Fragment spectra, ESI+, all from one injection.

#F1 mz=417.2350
70.0657 55 C4H8N+ | 72.0814 41 C4H10N+ | 84.0448 12 C4H6NO+ | 84.0813 32 C5H10N+ | 86.0969 100 C5H12N+ | 110.0717 19 C5H8N3+ | 116.0705 17 C5H10NO2+ | 120.0810 12 C8H10N+ | 129.1021 12 C6H13N2O+ | 201.1231 12 C9H17N2O3+
-> Best ion formula, uncertain: C18H33N4O7+. Estimated probability 0.66. Retention time: 2.0 min.

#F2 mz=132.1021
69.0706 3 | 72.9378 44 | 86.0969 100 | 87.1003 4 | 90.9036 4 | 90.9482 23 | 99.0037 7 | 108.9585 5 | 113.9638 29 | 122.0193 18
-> [M+H]+ of C6H13NO2; a weak lead is Leucine, CC(C)CC(N)C(=O)O or something close to it. Retention time: 2.1 min.

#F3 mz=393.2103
70.0658 50 C4H8N+ | 72.0814 31 C4H10N+ | 84.0812 41 C5H10N+ | 86.0969 50 C5H12N+ | 116.0710 26 C5H10NO2+ | 120.0810 22 C8H10N+ | 138.0527 16 C5H9NNaO2+ | 197.0896 15 C7H14N2NaO3+ (C10H16N2O2 lost) | 294.1414 67 | 393.2117 100 precursor
-> Ion C17H30N4NaO5+, likely [M+Na]+ of C17H30N4O5; structure open. Estimated probability 0.80. Retention time: 2.1 min.

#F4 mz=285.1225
70.0659 50 C4H8N+ | 72.0814 24 C4H10N+ | 84.0814 43 C5H10N+ | 86.0970 41 | 110.0716 27 | 186.0916 17 C12H12NO+ (C4H5NO2 lost) | 188.0684 25 | 214.0974 25 | 260.1015 22 | 285.1234 100 precursor
-> Best ion formula, uncertain: C16H17N2O3+. Another ion of the same compound would help confirm this. Estimated probability 0.77. Retention time: 2.1 min.

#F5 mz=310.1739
70.0659 33 C4H8N+ | 84.0813 62 C5H10N+ | 86.0970 31 C5H12N+ | 100.0759 24 C5H10NO+ | 129.1021 13 C6H13N2O+ (C7H12NNaO3 lost) | 130.0865 12 C6H12NO2+ (C7H13N2NaO2 lost) | 136.0759 19 C8H10NO+ (C5H15N2NaO3 lost) | 197.0901 31 C7H14N2NaO3+ (C6H11NO lost) | 251.0700 63 | 310.1751 100 precursor
-> Ion C13H25N3NaO4+, likely [M+Na]+ of C13H25N3O4; structure open. A better scan would help confirm this. Estimated probability 0.85. Retention time: 2.1 min.

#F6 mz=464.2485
70.0658 69 C4H8N+ | 72.0814 26 C4H10N+ | 84.0814 38 C5H10N+ | 86.0970 54 C5H12N+ | 116.0707 28 C5H10NO2+ | 120.0812 23 C8H10N+ | 136.0753 18 C8H10NO+ | 268.1266 28 | 365.1790 58 C15H26N4NaO5+ (C5H9NO lost) | 464.2491 100 precursor
-> Best ion formula, uncertain: C20H35N5NaO6+. Another ion of the same compound would help confirm this. Estimated probability 0.72. Retention time: 2.1 min.

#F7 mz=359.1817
70.0658 54 C4H8N+ | 72.0814 35 C4H10N+ | 84.0814 35 C5H10N+ | 86.0970 100 C5H12N+ | 116.0711 20 C5H10NO2+ | 129.1022 15 C6H13N2O+ | 132.1021 29 C6H14NO2+ | 138.0549 42 C7H8NO2+ | 182.0815 15 C9H12NO3+ (C7H15NO4 lost) | 297.1443 21 C14H21N2O5+ (C2H6O2 lost)
-> Best ion formula, uncertain: C16H27N2O7+. Another ion of the same compound would help confirm this. Estimated probability 0.50. Retention time: 2.2 min.

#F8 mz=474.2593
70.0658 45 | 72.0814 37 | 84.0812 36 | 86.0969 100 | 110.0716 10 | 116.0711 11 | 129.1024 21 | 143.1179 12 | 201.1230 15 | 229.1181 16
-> Formula candidates: C25H36N3O6+, score 0.32. Fragments with one fitting formula: 129.1024 C6H13N2O+, 116.0711 C5H10NO2+, 110.0716 C5H8N3+, 86.0969 C5H12N+, 84.0812 C5H10N+, 72.0814 C4H10N+, 70.0658 C4H8N+. Possible markers: 86.0969 (leucine or isoleucine immonium), 84.0812 (lysine or pipecolate immonium), 70.0658 (proline immonium). Retention time: 2.2 min.

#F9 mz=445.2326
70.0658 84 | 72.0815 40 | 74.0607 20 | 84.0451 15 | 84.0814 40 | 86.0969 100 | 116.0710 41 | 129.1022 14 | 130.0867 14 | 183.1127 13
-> Formula candidates: C24H33N2O6+, score 0.57. Top candidate: [M+H]+ of C24H32N2O6. Under C24H33N2O6+: fragments: 183.1127 C9H15N2O2+, 130.0867 C6H12NO2+, 129.1022 C6H13N2O+, 116.0710 C5H10NO2+, 86.0969 C5H12N+, 84.0814 C5H10N+, 84.0451 C4H6NO+, 74.0607 C3H8NO+, 72.0815 C4H10N+, 70.0658 C4H8N+. Retention time: 2.2 min.

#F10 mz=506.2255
70.0657 75 C4H8N+ | 72.0815 21 C4H10N+ | 84.0813 27 C5H10N+ | 86.0969 100 C5H12N+ | 110.0716 22 C5H8N3+ | 116.0708 22 C5H10NO2+ | 120.0812 49 C8H10N+ | 175.1186 33 C6H15N4O2+ | 215.1391 15 C10H19N2O3+ | 219.1131 17 C12H15N2O2+
-> Ion C20H36N5O8S+, likely [M+H]+ of C20H35N5O8S; structure open. A better scan would help confirm this. Estimated probability 0.82. Retention time: 2.3 min.
Structure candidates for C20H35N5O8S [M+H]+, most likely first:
  CCC(C)C(NC(=O)C(CCC(=O)O)NC(=O)C(CC(N)=O)NC(=O)C(N)CCSC)C(=O)O (in silico) (8%)
  CSCCC(N)C(=O)NC(CC(N)=O)C(=O)NC(CCC(=O)O)C(=O)NC(CC(C)C)C(=O)O (in silico) (5%)
  something else (87%)

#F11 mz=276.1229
55.0551 19 C4H7+ | 59.0499 5 C3H7O+ | 70.0658 13 C4H8N+ | 83.0498 9 C5H7O+ (C10H11NO3 lost) | 84.0814 12 C5H10N+ (C10H8O4 lost) | 86.0970 7 C5H12N+ (C10H6O4 lost) | 101.0601 27 C5H9O2+ (C10H9NO2 lost) | 120.0805 4 C8H10N+ (C7H8O4 lost) | 176.0705 74 C10H10NO2+ (C5H8O2 lost) | 276.1226 100 precursor
-> Best ion formula, uncertain: C15H18NO4+. Estimated probability 0.70. Retention time: 2.3 min.

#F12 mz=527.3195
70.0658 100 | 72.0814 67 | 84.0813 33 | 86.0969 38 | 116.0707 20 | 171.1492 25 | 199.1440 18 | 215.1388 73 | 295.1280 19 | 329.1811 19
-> Fragments with one fitting formula: 116.0707 C5H10NO2+, 86.0969 C5H12N+, 84.0813 C5H10N+, 72.0814 C4H10N+, 70.0658 C4H8N+. Possible markers: 86.0969 (leucine or isoleucine immonium), 84.0813 (lysine or pipecolate immonium), 70.0658 (proline immonium). Retention time: 2.3 min.

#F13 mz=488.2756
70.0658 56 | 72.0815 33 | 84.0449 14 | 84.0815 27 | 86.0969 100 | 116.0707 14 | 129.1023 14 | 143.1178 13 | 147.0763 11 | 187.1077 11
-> Formula candidates: C26H38N3O6+, score 0.31. Fragments with one fitting formula: 147.0763 C5H11N2O3+, 129.1023 C6H13N2O+, 116.0707 C5H10NO2+, 86.0969 C5H12N+, 84.0815 C5H10N+, 84.0449 C4H6NO+, 72.0815 C4H10N+, 70.0658 C4H8N+. Possible markers: 86.0969 (leucine or isoleucine immonium), 84.0815 (lysine or pipecolate immonium), 70.0658 (proline immonium). Retention time: 2.3 min.

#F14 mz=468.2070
70.0658 68 C4H8N+ | 72.0814 28 C4H10N+ | 84.0450 20 C4H6NO+ | 84.0813 41 C5H10N+ | 86.0969 51 C5H12N+ | 110.0716 33 C5H8N3+ | 116.0706 28 C5H10NO2+ | 136.0757 22 C8H10NO+ | 168.0767 61 C7H10N3O2+ | 196.0715 100 C8H10N3O3+
-> Ion C20H30N5O8+, likely [M+H]+ of C20H29N5O8; structure open. Estimated probability 0.74. Retention time: 2.3 min.

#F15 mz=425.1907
70.0658 100 C4H8N+ | 72.0814 45 C4H10N+ | 84.0812 61 C5H10N+ | 86.0970 87 C5H12N+ | 116.0709 69 C5H10NO2+ | 120.0809 38 C8H10N+ | 198.0912 26 C13H12NO+ | 264.1228 43 C14H18NO4+ (C6H11NO4 lost) | 341.1489 96 C19H21N2O4+ (CH8O4 lost) | 389.1702 72 C20H25N2O6+ (2 H2O lost)
-> Ion C20H29N2O8+, likely [M+H]+ of C20H28N2O8; structure open. Class: Carboxylic acids and derivatives. Estimated probability 0.87. Retention time: 2.4 min.
Structure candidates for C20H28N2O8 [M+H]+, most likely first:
  O=C(CNC(Cc1ccccc1)C(=O)N1CCCC1C(=O)O)C(O)C(O)C(O)CO (in silico) (12%)
  O=C(O)C1CCCN1C(=O)C(Cc1ccccc1)NCC1(O)OC(CO)C(O)C1O (in silico) (4%)
  something else (84%)

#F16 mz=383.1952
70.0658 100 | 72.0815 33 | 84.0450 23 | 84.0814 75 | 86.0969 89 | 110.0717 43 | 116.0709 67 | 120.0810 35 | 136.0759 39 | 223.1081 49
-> Fragments with one fitting formula: 136.0759 C8H10NO+, 120.0810 C8H10N+, 116.0709 C5H10NO2+, 86.0969 C5H12N+, 84.0814 C5H10N+, 84.0450 C4H6NO+, 72.0815 C4H10N+, 70.0658 C4H8N+. Possible markers: 136.0759 (tyrosine immonium), 120.0810 (phenylalanine immonium), 86.0969 (leucine or isoleucine immonium). Retention time: 2.4 min.

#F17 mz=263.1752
56.0504 6 C3H6N+ | 70.0658 37 C4H8N+ (C11H15NO2 lost) | 84.0813 12 C5H10N+ (C10H13NO2 lost) | 86.0969 17 C5H12N+ (C10H11NO2 lost) | 104.0532 18 | 116.0708 14 C5H10NO2+ (C10H13N lost) | 120.0809 19 C8H10N+ (C7H13NO2 lost) | 132.1020 6 C6H14NO2+ (C9H9N lost) | 163.1231 27 C10H15N2+ (C5H8O2 lost) | 263.1755 100 precursor
-> Best ion formula, uncertain: C15H23N2O2+. Estimated probability 0.78. Retention time: 2.4 min.

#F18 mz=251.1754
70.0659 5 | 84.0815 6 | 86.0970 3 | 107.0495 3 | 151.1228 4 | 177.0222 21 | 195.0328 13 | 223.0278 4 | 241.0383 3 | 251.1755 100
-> Best ion formula, uncertain: C14H23N2O2+. A better scan would help confirm this. Retention time: 2.4 min.

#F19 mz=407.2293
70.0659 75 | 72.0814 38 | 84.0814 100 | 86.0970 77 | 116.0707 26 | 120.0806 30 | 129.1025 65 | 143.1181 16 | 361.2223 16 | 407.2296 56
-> Formula candidates: C20H31N4O5+, score 0.46. Fragments with one fitting formula: 143.1181 C7H15N2O+, 129.1025 C6H13N2O+, 120.0806 C8H10N+, 116.0707 C5H10NO2+, 86.0970 C5H12N+, 84.0814 C5H10N+, 72.0814 C4H10N+, 70.0659 C4H8N+. Possible markers: 120.0806 (phenylalanine immonium), 86.0970 (leucine or isoleucine immonium), 84.0814 (lysine or pipecolate immonium). Retention time: 2.5 min.

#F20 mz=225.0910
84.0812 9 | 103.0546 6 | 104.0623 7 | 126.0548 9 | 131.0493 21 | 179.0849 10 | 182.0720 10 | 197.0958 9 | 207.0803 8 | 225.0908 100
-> Neutral losses: H2O to 207.0803, CO to 197.0958, CH2O2 to 179.0849. Fragments with one fitting formula: 103.0546 C8H7+, 84.0812 C5H10N+. Possible markers: 84.0812 (lysine or pipecolate immonium). Retention time: 2.5 min.

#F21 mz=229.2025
70.0658 100 C4H8N+ (C7H17N3O lost) | 84.0814 13 C5H10N+ (C6H15N3O lost) | 86.0970 39 C5H12N+ (C6H13N3O lost) | 100.0761 22 C5H10NO+ (C6H15N3 lost) | 101.0601 11 | 113.0713 11 C5H9N2O+ (C6H16N2 lost) | 116.0707 14 | 155.1179 63 C8H15N2O+ (C3H10N2 lost) | 212.1622 29 | 229.2022 73 precursor
-> Ion C11H25N4O+, likely [M+H]+ of C11H24N4O; structure open. A better scan would help confirm this. Estimated probability 0.82. Retention time: 2.5 min.
Structure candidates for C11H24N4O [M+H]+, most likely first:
  NCCCNCCCCN1CCCNC1=O (in silico) (13%)
  N-(3-aminopropyl)-N'-(3-isocyanatopropyl)butane-1,4-diamine, NCCCNCCCCNCCCN=C=O (3%)
  something else (84%)

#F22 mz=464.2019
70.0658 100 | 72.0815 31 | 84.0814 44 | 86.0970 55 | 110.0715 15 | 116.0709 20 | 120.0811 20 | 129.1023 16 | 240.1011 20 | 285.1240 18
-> Formula candidates: C22H30N3O8+, score 0.34. Fragments with one fitting formula: 129.1023 C6H13N2O+, 120.0811 C8H10N+, 116.0709 C5H10NO2+, 110.0715 C5H8N3+, 86.0970 C5H12N+, 84.0814 C5H10N+, 72.0815 C4H10N+, 70.0658 C4H8N+. Possible markers: 120.0811 (phenylalanine immonium), 110.0715 (histidine immonium), 86.0970 (leucine or isoleucine immonium). Retention time: 2.5 min.

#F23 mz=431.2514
70.0658 35 C4H8N+ | 72.0814 27 C4H10N+ | 84.0813 19 C5H10N+ | 86.0970 100 C5H12N+ | 102.0553 10 C4H8NO2+ | 116.0708 16 C5H10NO2+ | 132.1022 17 C6H14NO2+ | 143.1179 10 C7H15N2O+ | 229.1177 11 C10H17N2O4+ | 243.1341 17 C11H19N2O4+ (C8H16N2O3 lost)
-> [M+H]+ of C19H34N4O7; a weak lead is CCC(C)C(N)C(=O)NC(C)C(=O)NC(C(=O)NC(CCC(=O)O)C(=O)O)C(C)C or something close to it. Estimated probability 0.51. Retention time: 2.5 min.

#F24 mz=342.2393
70.0658 32 C4H8N+ | 72.0813 15 C4H10N+ | 84.0447 5 C4H6NO+ | 84.0813 24 C5H10N+ | 86.0970 100 C5H12N+ | 110.0714 7 C5H8N3+ | 116.0708 81 C5H10NO2+ | 129.1019 5 C6H13N2O+ | 199.1803 32 C11H23N2O+ (C6H9NO3 lost) | 227.1750 12 C12H23N2O2+ (C5H9NO2 lost)
-> [M+H]+ of C17H31N3O4; a weak lead is Ile-Ile-Pro, CCC(C)C(N)C(=O)NC(C(=O)N1CCCC1C(=O)O)C(C)CC or something close to it. Estimated probability 0.52. Retention time: 2.6 min.
Structure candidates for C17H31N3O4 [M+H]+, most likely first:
  Ile-Ile-Pro, CCC(C)C(N)C(=O)NC(C(=O)N1CCCC1C(=O)O)C(C)CC (25%)
  Ile-Leu-Pro, CCC(C)C(N)C(=O)NC(CC(C)C)C(=O)N1CCCC1C(=O)O (8%)
  Leu-Ile-Pro, CCC(C)C(NC(=O)C(N)CC(C)C)C(=O)N1CCCC1C(=O)O (5%)
  Leu-Leu-Pro, CC(C)CC(N)C(=O)NC(CC(C)C)C(=O)N1CCCC1C(=O)O (5%)
  something else (57%)

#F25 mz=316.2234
70.0658 30 C4H8N+ | 72.0816 11 C4H10N+ | 84.0814 31 C5H10N+ | 86.0970 100 C5H12N+ | 120.0810 27 C8H10N+ (C7H20N2O4 lost) | 123.0443 14 C7H7O2+ (C8H23N3O2 lost) | 149.0598 9 C9H9O2+ (C6H21N3O2 lost) | 157.1335 67 C8H17N2O+ (C7H13NO3 lost) | 185.1287 19 C9H17N2O2+ (C6H13NO2 lost) | 271.1076 22
-> Ion C15H30N3O4+, likely [M+H]+ of C15H29N3O4; structure open. A better scan would help confirm this. Estimated probability 0.82. Retention time: 2.6 min.

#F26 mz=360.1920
70.0658 100 C4H8N+ | 86.0969 60 C5H12N+ | 116.0708 22 C5H10NO2+ | 120.0810 29 C8H10N+ | 201.1232 25 C9H17N2O3+ (C10H9NO lost) | 213.1234 38 C10H17N2O3+ (C9H9NO lost) | 217.1335 43 C13H17N2O+ (C6H9NO3 lost) | 229.1177 9 C10H17N2O4+ (C9H9N lost) | 245.1282 25 C14H17N2O2+ (C5H9NO2 lost) | 247.1286 13
-> [M+H]+ of C19H25N3O4; probably Phe-Pro-Pro, NC(Cc1ccccc1)C(=O)N1CCCC1C(=O)N1CCCC1C(=O)O or a near isomer. Estimated probability 0.72. Retention time: 2.7 min.
Structure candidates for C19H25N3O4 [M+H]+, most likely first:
  Phe-Pro-Pro, NC(Cc1ccccc1)C(=O)N1CCCC1C(=O)N1CCCC1C(=O)O (72%)
  something else (28%)

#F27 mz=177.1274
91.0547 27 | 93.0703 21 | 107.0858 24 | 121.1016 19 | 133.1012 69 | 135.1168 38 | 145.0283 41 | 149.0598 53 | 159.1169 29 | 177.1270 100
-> Neutral losses: H2O to 159.1169, C2H2O to 135.1168. Fragments with one fitting formula: 159.1169 C12H15+, 135.1168 C10H15+, 133.1012 C10H13+, 121.1016 C9H13+, 107.0858 C8H11+, 93.0703 C7H9+, 91.0547 C7H7+. Possible markers: 91.0547 (benzyl or tropylium). Retention time: 2.7 min.

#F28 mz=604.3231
70.0658 17 C4H8N+ | 84.0814 10 C5H10N+ | 86.0969 10 C5H12N+ | 150.0912 47 C9H12NO+ | 162.0913 14 C10H12NO+ | 180.1018 30 C10H14NO2+ | 206.1175 100 C12H16NO2+ | 275.1750 17 C16H23N2O2+ | 520.2804 21 C30H38N3O5+ (CH8O4 lost) | 550.2914 11 C31H40N3O6+ (3 H2O lost)
-> Best ion formula, uncertain: C31H46N3O9+. Estimated probability 0.59. Retention time: 2.7 min.
Structure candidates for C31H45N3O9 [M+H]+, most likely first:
  O=C(CCc1ccc(O)cc1)NCCCN(CCCCNCC(=O)C(O)C(O)C(O)CO)C(=O)CCc1ccc(O)cc1 (in silico) (14%)
  something else (86%)

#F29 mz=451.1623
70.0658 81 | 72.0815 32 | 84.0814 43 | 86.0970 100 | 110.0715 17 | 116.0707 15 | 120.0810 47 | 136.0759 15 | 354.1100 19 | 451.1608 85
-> Fragments with one fitting formula: 136.0759 C8H10NO+, 120.0810 C8H10N+, 116.0707 C5H10NO2+, 110.0715 C5H8N3+, 86.0970 C5H12N+, 84.0814 C5H10N+, 72.0815 C4H10N+, 70.0658 C4H8N+. Possible markers: 136.0759 (tyrosine immonium), 120.0810 (phenylalanine immonium), 110.0715 (histidine immonium). Retention time: 2.7 min.

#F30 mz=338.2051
70.0658 31 C4H8N+ | 72.0814 46 C4H10N+ | 84.0814 31 C5H10N+ | 86.0970 41 C5H12N+ | 116.0711 15 C5H10NO2+ | 120.0809 29 C8H10N+ | 129.1025 11 C6H13N2O+ | 154.0835 12 | 225.1202 55 | 338.2051 100 precursor
-> Ion C15H29N3NaO4+, likely [M+Na]+ of C15H29N3O4; structure open. Estimated probability 0.92. Retention time: 2.8 min.

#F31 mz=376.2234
70.0658 37 C4H8N+ | 72.0814 9 C4H10N+ | 84.0813 20 C5H10N+ | 86.0969 75 C5H12N+ | 110.0718 7 C5H8N3+ | 116.0708 100 C5H10NO2+ | 120.0809 90 C8H10N+ | 233.1646 42 C14H21N2O+ (C6H9NO3 lost) | 234.1676 6 | 261.1599 11 C15H21N2O2+ (C5H9NO2 lost)
-> [M+H]+ of C20H29N3O4; a weak lead is Leu-Phe-Pro, CC(C)CC(N)C(=O)NC(Cc1ccccc1)C(=O)N1CCCC1C(=O)O or something close to it. Estimated probability 0.52. Retention time: 2.8 min.
Structure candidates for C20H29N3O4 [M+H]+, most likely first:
  Leu-Phe-Pro, CC(C)CC(N)C(=O)NC(Cc1ccccc1)C(=O)N1CCCC1C(=O)O (25%)
  Ile-Phe-Pro, CCC(C)C(N)C(=O)NC(Cc1ccccc1)C(=O)N1CCCC1C(=O)O (9%)
  Phe-Leu-Pro, CC(C)CC(NC(=O)C(N)Cc1ccccc1)C(=O)N1CCCC1C(=O)O (4%)
  Phe-Ile-Pro, CCC(C)C(NC(=O)C(N)Cc1ccccc1)C(=O)N1CCCC1C(=O)O (4%)
  something else (58%)

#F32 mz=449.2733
70.0658 74 C4H8N+ | 72.0815 48 C4H10N+ | 84.0814 46 C5H10N+ | 86.0970 100 C5H12N+ | 110.0719 20 C5H8N3+ | 116.0709 37 C5H10NO2+ | 120.0807 30 C8H10N+ | 136.0759 14 C8H10NO+ | 350.2067 18 | 449.2765 37 precursor
-> Ion C21H38N4NaO5+, likely [M+Na]+ of C21H38N4O5; structure open. A better scan would help confirm this. Estimated probability 0.85. Retention time: 2.8 min.

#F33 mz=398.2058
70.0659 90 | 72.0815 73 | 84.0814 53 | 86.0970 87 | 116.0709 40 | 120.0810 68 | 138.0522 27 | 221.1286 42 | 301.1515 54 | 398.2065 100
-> Fragments with one fitting formula: 120.0810 C8H10N+, 116.0709 C5H10NO2+, 86.0970 C5H12N+, 84.0814 C5H10N+, 72.0815 C4H10N+, 70.0659 C4H8N+. Possible markers: 120.0810 (phenylalanine immonium), 86.0970 (leucine or isoleucine immonium), 84.0814 (lysine or pipecolate immonium). Retention time: 2.8 min.

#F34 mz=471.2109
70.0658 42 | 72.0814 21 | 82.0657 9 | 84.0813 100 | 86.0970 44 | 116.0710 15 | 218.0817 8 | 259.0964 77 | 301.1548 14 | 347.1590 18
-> Fragments with one fitting formula: 116.0710 C5H10NO2+, 86.0970 C5H12N+, 84.0813 C5H10N+, 82.0657 C5H8N+, 72.0814 C4H10N+, 70.0658 C4H8N+. Possible markers: 86.0970 (leucine or isoleucine immonium), 84.0813 (lysine or pipecolate immonium), 70.0658 (proline immonium). Retention time: 2.8 min.

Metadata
Organism: Rattus norvegicus
Instrument: Q Exactive
Preparation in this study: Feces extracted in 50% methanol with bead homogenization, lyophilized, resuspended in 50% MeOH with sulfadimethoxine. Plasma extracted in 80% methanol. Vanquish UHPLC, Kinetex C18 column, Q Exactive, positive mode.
Sample metadata: latitude and longitude as deposited: 42.06 N, 87.67 W; strain: Sprague Dawley; extract: methanol-water methanol-water (1:1); time: time point 1; material: feces; method: C18 reverse phase, positive mode, Q Exactive; treatment: prebiotic diet (GOS and polydextrose)
Data set: ONR Primary - Stool and Plasma
Tags: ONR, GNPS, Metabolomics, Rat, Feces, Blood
